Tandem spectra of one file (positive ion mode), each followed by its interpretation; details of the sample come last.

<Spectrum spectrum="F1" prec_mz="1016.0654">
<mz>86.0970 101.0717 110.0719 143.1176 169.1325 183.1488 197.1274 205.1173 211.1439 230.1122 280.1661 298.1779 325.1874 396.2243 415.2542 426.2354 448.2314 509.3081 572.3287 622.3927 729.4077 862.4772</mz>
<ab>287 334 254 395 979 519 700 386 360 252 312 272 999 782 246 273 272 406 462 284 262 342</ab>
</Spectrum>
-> By mass alone: 143.1176 C7H15N2O+. Retention time: 271 s.

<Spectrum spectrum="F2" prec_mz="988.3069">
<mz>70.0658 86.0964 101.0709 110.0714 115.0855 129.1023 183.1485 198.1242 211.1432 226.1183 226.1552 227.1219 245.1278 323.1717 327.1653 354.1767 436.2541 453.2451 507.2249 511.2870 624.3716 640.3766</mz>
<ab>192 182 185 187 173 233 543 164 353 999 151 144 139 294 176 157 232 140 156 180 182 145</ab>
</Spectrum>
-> By mass alone: 129.1023 C6H13N2O+, 110.0714 C5H8N3+, 101.0709 C4H9N2O+, 86.0964 C5H12N+. Often a marker: 110.0714 (histidine immonium), 86.0964 (leucine or isoleucine immonium); isomers are possible. Retention time: 291 s.

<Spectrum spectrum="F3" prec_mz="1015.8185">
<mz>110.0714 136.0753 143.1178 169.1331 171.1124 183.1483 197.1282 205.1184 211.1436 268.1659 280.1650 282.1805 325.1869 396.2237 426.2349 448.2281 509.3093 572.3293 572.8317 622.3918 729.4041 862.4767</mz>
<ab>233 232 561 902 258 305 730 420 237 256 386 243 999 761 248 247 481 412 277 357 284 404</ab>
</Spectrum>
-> By mass alone: 171.1124 C8H15N2O2+, 169.1331 C9H17N2O+, 143.1178 C7H15N2O+, 136.0753 C8H10NO+, 110.0714 C5H8N3+. Often a marker: 136.0753 (tyrosine immonium), 110.0714 (histidine immonium); isomers are possible. Retention time: 270 s.

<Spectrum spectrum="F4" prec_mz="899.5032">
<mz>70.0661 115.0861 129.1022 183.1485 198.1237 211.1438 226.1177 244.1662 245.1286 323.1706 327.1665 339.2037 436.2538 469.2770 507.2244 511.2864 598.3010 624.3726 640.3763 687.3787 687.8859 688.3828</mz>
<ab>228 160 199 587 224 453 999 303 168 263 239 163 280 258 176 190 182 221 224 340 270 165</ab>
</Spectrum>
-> By mass alone: 129.1022 C6H13N2O+, 115.0861 C5H11N2O+. Retention time: 291 s.

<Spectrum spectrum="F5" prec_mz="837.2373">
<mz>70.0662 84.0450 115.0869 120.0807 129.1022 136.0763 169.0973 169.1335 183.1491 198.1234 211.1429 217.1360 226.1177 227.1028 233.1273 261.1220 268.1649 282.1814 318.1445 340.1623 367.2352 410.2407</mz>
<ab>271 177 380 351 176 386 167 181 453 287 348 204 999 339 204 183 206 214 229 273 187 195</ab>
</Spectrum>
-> By mass alone: 169.1335 C9H17N2O+, 169.0973 C8H13N2O2+, 129.1022 C6H13N2O+, 120.0807 C8H10N+, 115.0869 C5H11N2O+. Often a marker: 120.0807 (phenylalanine immonium); isomers are possible. Retention time: 279 s.

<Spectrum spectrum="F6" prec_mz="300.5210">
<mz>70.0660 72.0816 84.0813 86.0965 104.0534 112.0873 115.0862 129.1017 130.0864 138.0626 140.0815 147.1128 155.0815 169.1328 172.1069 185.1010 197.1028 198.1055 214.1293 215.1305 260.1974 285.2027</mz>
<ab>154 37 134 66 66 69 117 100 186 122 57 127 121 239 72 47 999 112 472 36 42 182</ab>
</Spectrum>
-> By mass alone: 86.0965 C5H12N+. Retention time: 170 s.

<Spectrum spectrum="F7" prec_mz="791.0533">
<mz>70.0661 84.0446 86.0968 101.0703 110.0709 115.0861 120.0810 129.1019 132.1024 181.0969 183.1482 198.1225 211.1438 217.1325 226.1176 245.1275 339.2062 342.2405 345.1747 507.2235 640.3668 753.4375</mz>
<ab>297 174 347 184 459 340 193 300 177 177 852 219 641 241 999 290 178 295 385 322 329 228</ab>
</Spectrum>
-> By mass alone: 129.1019 C6H13N2O+, 120.0810 C8H10N+, 115.0861 C5H11N2O+, 110.0709 C5H8N3+, 86.0968 C5H12N+, 84.0446 C4H6NO+. Often a marker: 120.0810 (phenylalanine immonium), 110.0709 (histidine immonium), 86.0968 (leucine or isoleucine immonium); isomers are possible. Retention time: 291 s.

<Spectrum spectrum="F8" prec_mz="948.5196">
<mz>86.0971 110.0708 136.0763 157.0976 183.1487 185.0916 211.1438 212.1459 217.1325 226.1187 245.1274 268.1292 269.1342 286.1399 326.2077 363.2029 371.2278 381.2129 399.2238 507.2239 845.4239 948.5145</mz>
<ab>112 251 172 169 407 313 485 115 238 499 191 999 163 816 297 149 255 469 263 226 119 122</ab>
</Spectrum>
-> By mass alone: 110.0708 C5H8N3+. Often a marker: 110.0708 (histidine immonium); isomers are possible. Retention time: 282 s.

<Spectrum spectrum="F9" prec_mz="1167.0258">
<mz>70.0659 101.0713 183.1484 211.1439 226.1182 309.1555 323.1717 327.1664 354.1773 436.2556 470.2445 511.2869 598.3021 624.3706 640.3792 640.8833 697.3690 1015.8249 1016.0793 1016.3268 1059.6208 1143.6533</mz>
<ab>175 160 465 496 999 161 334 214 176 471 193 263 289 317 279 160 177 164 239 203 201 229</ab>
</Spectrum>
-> By mass alone: 101.0713 C4H9N2O+. Retention time: 293 s.

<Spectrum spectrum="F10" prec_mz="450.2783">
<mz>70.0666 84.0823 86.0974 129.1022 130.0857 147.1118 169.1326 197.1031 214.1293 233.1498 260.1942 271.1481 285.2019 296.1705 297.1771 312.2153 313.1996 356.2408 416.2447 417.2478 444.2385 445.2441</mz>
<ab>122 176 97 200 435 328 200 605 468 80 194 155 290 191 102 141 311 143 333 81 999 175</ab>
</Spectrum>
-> By mass alone: 130.0857 C6H12NO2+, 129.1022 C6H13N2O+. Retention time: 170 s.

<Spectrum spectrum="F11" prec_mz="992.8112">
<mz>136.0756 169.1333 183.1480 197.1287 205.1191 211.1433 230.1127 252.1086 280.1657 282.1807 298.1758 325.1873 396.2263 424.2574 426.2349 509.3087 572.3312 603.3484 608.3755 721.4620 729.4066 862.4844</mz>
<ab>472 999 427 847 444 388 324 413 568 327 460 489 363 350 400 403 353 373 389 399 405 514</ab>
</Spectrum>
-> By mass alone: 169.1333 C9H17N2O+, 136.0756 C8H10NO+. Often a marker: 136.0756 (tyrosine immonium); isomers are possible. Retention time: 267 s.

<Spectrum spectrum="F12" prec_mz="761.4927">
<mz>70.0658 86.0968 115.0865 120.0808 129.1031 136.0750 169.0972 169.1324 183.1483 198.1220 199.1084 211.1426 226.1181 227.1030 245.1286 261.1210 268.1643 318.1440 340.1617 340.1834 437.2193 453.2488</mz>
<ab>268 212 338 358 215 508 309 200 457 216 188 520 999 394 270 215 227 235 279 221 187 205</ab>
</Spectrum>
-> By mass alone: 169.0972 C8H13N2O2+, 120.0808 C8H10N+, 115.0865 C5H11N2O+, 86.0968 C5H12N+. Often a marker: 120.0808 (phenylalanine immonium), 86.0968 (leucine or isoleucine immonium); isomers are possible. Retention time: 280 s.

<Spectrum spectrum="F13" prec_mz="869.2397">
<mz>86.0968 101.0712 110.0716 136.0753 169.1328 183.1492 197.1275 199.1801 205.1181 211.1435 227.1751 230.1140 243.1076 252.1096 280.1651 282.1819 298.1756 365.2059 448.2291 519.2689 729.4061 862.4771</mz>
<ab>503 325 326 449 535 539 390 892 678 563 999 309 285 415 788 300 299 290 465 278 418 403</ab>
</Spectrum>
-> By mass alone: 136.0753 C8H10NO+, 110.0716 C5H8N3+, 101.0712 C4H9N2O+, 86.0968 C5H12N+. Often a marker: 136.0753 (tyrosine immonium), 110.0716 (histidine immonium), 86.0968 (leucine or isoleucine immonium); isomers are possible. Retention time: 255 s.

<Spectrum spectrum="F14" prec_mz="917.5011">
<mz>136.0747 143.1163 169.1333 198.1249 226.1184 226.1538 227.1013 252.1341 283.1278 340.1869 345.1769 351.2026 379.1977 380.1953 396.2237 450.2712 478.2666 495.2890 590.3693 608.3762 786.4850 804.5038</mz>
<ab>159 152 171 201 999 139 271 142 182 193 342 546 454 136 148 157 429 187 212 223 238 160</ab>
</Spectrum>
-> By mass alone: 169.1333 C9H17N2O+. Retention time: 231 s.

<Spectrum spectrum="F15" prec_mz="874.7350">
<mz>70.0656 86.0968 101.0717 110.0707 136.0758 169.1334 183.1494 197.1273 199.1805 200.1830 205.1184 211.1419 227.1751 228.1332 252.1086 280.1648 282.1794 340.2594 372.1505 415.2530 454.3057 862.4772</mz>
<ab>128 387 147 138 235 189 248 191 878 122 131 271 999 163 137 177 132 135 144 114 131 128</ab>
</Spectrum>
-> By mass alone: 169.1334 C9H17N2O+, 136.0758 C8H10NO+, 110.0707 C5H8N3+, 86.0968 C5H12N+, 70.0656 C4H8N+. Often a marker: 136.0758 (tyrosine immonium), 86.0968 (leucine or isoleucine immonium); isomers are possible. Retention time: 255 s.

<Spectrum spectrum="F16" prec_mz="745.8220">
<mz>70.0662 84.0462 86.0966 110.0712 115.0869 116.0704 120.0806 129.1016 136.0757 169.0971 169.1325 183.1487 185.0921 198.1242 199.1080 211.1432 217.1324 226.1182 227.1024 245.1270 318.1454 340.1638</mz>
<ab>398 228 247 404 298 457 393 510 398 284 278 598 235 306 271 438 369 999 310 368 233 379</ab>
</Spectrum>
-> By mass alone: 169.0971 C8H13N2O2+, 136.0757 C8H10NO+, 120.0806 C8H10N+, 116.0704 C5H10NO2+, 115.0869 C5H11N2O+, 110.0712 C5H8N3+, 86.0966 C5H12N+. Often a marker: 136.0757 (tyrosine immonium), 120.0806 (phenylalanine immonium), 110.0712 (histidine immonium); isomers are possible. Retention time: 279 s.

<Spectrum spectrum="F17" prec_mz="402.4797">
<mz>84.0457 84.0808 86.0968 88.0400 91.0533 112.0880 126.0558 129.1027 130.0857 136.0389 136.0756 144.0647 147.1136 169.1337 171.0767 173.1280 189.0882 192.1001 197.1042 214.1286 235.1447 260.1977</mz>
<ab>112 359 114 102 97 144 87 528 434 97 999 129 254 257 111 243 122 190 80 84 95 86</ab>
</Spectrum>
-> By mass alone: 173.1280 C8H17N2O2+, 171.0767 C7H11N2O3+, 169.1337 C9H17N2O+, 136.0756 C8H10NO+, 130.0857 C6H12NO2+, 129.1027 C6H13N2O+, 86.0968 C5H12N+, 84.0808 C5H10N+. Often a marker: 136.0756 (tyrosine immonium), 84.0808 (lysine or pipecolate immonium); isomers are possible. Retention time: 184 s.

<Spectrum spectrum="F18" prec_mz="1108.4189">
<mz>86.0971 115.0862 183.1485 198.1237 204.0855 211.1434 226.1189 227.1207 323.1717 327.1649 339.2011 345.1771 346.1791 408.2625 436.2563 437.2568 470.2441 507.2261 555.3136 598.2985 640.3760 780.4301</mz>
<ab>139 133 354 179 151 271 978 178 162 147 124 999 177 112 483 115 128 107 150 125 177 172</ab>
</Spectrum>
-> By mass alone: 115.0862 C5H11N2O+. Retention time: 291 s.

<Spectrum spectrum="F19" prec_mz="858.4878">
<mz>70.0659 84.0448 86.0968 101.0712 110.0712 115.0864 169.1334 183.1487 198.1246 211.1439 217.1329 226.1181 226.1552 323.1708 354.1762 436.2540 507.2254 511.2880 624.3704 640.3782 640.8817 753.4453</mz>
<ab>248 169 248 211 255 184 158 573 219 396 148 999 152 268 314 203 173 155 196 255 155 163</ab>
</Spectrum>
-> By mass alone: 169.1334 C9H17N2O+, 115.0864 C5H11N2O+, 110.0712 C5H8N3+, 101.0712 C4H9N2O+, 86.0968 C5H12N+, 84.0448 C4H6NO+. Often a marker: 110.0712 (histidine immonium), 86.0968 (leucine or isoleucine immonium), 84.0448 (glutamate or glutamine fragment); isomers are possible. Retention time: 293 s.

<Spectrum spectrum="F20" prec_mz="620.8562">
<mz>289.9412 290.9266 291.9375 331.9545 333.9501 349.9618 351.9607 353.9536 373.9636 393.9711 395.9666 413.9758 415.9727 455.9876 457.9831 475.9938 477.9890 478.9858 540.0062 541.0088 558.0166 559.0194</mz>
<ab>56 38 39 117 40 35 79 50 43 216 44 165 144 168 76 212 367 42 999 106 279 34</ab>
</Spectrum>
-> Reads as inorganic or metal-containing ion. Confidence 0.80. Retention time: 252 s.

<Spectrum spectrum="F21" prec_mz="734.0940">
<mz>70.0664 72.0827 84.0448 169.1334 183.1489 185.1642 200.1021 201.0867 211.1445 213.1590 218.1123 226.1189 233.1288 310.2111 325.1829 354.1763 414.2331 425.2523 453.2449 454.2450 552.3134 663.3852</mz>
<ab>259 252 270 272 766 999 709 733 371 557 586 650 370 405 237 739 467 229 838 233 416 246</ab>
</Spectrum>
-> By mass alone: 169.1334 C9H17N2O+, 84.0448 C4H6NO+. Often a marker: 84.0448 (glutamate or glutamine fragment); isomers are possible. Retention time: 228 s.

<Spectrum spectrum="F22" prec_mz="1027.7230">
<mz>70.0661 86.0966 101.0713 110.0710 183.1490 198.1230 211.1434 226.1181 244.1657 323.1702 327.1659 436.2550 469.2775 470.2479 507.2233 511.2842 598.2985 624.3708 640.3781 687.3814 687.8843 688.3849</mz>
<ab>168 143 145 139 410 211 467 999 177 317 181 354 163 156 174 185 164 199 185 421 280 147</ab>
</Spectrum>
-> By mass alone: 110.0710 C5H8N3+, 101.0713 C4H9N2O+, 86.0966 C5H12N+. Retention time: 293 s.

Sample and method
Sample origin: Homo sapiens
Mass spectrometer: maXis
Run details: clinical group: preterm infant; method: C18 RP-UHPLC, positive mode, Bruker maXis; material: milk feed
Project: CMI - IPH - The Association Between Milk Feedings in the Preterm Population
Tags: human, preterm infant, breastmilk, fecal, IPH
